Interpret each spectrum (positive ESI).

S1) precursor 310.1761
(70.066, 1000) (C4H8N+), (71.069, 40), (98.061, 379) (C5H8NO+), (116.071, 252) (C5H10NO2+), (117.074, 22), (121.029, 32), (126.055, 255) (C6H8NO2+), (127.058, 34), (132.012, 21), (167.118, 53) (C9H15N2O+), (179.034, 22), (195.113, 129) (C10H15N2O2+), (213.123, 869) (C10H17N2O3+ (C5H7NO lost)), (214.127, 85), (224.274, 22), (274.092, 23), (292.050, 28), (306.954, 21), (310.176, 193) (precursor)
ID: [M+H]+ of C15H23N3O4; probably Pro-Pro-Pro, O=C(O)C1CCCN1C(=O)C1CCCN1C(=O)C1CCCN1 or a near isomer. Likely class: Polypeptides. Confidence 0.78. RT 0.4 min.
Possible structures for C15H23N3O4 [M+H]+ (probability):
78% Pro-Pro-Pro, O=C(O)C1CCCN1C(=O)C1CCCN1C(=O)C1CCCN1
22% none of these

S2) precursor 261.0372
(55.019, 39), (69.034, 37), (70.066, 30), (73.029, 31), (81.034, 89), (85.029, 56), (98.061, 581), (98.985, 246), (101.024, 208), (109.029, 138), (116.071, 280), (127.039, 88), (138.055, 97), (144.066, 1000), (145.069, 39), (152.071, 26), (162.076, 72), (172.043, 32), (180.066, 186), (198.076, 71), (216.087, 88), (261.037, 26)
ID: C6H14O9P+; most likely C6H13O9P as [M+H]+. No structure assigned. Much of the strong signal is not assigned to this ion. RT 0.5 min.

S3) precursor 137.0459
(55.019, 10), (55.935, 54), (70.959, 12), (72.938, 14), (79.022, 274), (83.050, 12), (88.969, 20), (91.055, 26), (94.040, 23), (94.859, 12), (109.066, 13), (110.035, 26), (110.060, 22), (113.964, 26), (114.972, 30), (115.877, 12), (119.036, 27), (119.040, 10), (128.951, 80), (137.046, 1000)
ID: Ion formula C5H5N4O+; adduct and structure open. This scan alone may not settle the call. RT 0.5 min.

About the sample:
Organism or sample type: Homo sapiens
Mass spectrometer: Q Exactive
Study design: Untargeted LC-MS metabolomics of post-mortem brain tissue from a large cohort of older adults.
Material: brain tissue
Study: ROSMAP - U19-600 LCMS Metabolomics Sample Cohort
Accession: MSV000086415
